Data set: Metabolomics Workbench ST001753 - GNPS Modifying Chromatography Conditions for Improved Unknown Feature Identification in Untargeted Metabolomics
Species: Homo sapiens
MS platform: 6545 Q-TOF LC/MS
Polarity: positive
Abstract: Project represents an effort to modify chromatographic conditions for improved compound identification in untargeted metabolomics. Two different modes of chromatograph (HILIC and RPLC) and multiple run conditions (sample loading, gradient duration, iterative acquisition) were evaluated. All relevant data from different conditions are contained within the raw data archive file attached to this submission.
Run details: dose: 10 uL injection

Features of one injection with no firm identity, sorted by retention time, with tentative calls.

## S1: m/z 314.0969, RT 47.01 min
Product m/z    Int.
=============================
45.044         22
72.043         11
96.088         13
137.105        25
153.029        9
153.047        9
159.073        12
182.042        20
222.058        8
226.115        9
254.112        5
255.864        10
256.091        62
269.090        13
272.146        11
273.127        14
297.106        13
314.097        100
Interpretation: Low-mass fragments fit 153.029 C6H5N2O3+.

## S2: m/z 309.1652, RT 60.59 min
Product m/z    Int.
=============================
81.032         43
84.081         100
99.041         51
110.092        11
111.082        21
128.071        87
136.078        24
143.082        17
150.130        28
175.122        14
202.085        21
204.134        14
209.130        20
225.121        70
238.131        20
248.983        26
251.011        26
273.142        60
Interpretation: [M+H]+ of C12H24N2O7; best candidate, uncertain: fructosyl-lysine, NC(CCCCNCC(=O)C(O)C(O)C(O)CO)C(=O)O.

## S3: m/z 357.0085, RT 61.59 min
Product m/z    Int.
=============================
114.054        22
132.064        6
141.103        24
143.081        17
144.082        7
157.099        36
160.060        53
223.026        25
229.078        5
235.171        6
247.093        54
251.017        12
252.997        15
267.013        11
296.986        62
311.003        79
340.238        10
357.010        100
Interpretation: Precursor loses CH2O2 to 311.003. Low-mass fragments fit 143.081 C6H11N2O2+, 114.054 C5H8NO2+.

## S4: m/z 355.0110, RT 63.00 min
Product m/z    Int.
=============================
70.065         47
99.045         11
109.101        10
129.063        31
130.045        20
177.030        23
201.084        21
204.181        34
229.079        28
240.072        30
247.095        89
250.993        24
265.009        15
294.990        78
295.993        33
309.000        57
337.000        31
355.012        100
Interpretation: Likely formula C15H9ClF2N2O2S ([M+H]+, ion C15H10ClF2N2O2S+).

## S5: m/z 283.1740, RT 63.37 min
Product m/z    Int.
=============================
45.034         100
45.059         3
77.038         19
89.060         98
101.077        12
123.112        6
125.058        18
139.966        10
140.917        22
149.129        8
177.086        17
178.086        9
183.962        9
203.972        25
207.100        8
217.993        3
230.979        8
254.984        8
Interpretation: Low-mass fragments fit 89.060 C4H9O2+, 77.038 C6H5+, 45.034 C2H5O+. Possible markers: 89.060 (polyethylene glycol unit). Tentative formulas, best first: C12H27O7+ 0.25.

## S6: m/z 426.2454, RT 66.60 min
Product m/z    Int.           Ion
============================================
59.059         10             C2H7N2+
110.071        8              C5H8N3+
122.070        12
150.067        19             C7H8N3O+
164.119        8
167.092        26             C7H11N4O+
178.061        37             C8H8N3O2+
195.087        100            C8H11N4O2+
209.106        11             C14H13N2+
241.235        13
293.135        7              C12H17N6O3+
353.202        11
359.195        10
398.243        11
400.693        14
402.708        14
408.730        24
426.247        25             C18H32N7O5+ (precursor)
Interpretation: Tentative composition C18H32N7O5+. This scan alone may not settle the call. Confidence 0.80.

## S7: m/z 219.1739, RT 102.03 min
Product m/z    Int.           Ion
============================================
45.033         13             C2H5O+
57.070         85             C4H9+
95.051         3
97.098         12
107.087        12
135.077        5
137.091        22
145.098        5
149.094        12
149.133        17             C11H17+ loss of C4H6O
163.106        11
177.103        5
188.117        2
203.142        18             C14H19O+ loss of CH4
219.173        100            C15H23O+ (precursor)
Interpretation: Likely formula C15H22O ([M+H]+, ion C15H23O+). Confidence 0.88.

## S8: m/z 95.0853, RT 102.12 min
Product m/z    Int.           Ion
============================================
40.017         5
53.039         12             C4H5+ loss of C3H6
55.054         20             C4H7+ loss of C3H4
67.041         41
67.053         100            C5H7+ loss of C2H4
68.030         22
78.034         19
80.061         4
91.051         7
93.071         9
Interpretation: The ion is C7H11+. This scan alone may not settle the call. Confidence 0.98.

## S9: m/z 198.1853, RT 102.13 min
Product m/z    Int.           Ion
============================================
43.054         40             C3H7+
44.012         44             CH2NO+
44.042         1
55.053         26             C4H7+
57.070         36             C4H9+
60.081         15             C3H10N+
69.070         83             C5H9+
82.074         7
83.086         100            C6H11+
86.059         13             C4H8NO+
107.086        13             C8H11+ loss of C4H13NO
142.018        4
153.139        20
156.179        20
170.057        12
Interpretation: Likely formula C12H23NO ([M+H]+, ion C12H24NO+). Confidence 0.87.
Possible structures for C12H23NO [M+H]+ (probability): Azacyclotridecan-2-one, O=C1CCCCCCCCCCCN1: 15%; something else: 85%

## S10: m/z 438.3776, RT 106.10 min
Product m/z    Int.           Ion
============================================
45.033         6              C2H5O+
55.054         12             C4H7+
57.071         12
89.060         23
100.111        5
131.069        9
133.086        100
157.086        11             C8H13O3+
183.178        12
195.117        7
212.194        2
237.167        10
239.119        11
239.147        62
324.179        4
392.037        3
410.278        5
420.341        3
Interpretation: Tentative composition C23H52NO6+. Confidence 0.62.
Possible structures for C23H48O6 [M+NH4]+ (probability): 2-[2-[2-[2-(2-tridecoxyethoxy)ethoxy]ethoxy]ethoxy]ethanol, CCCCCCCCCCCCCOCCOCCOCCOCCOCCO: 39%; something else: 61%

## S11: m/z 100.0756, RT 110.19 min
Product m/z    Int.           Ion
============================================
44.050         100            C2H6N+ loss of C3H4O
55.054         7              C4H7+ loss of CH3NO
56.048         14
58.027         13
69.033         19             C4H5O+ loss of CH5N
72.080         5              C4H10N+ loss of CO
100.076        41             C5H10NO+ (precursor)
Interpretation: Tentative composition C5H10NO+. The call may need more than this one scan. Confidence 0.84.
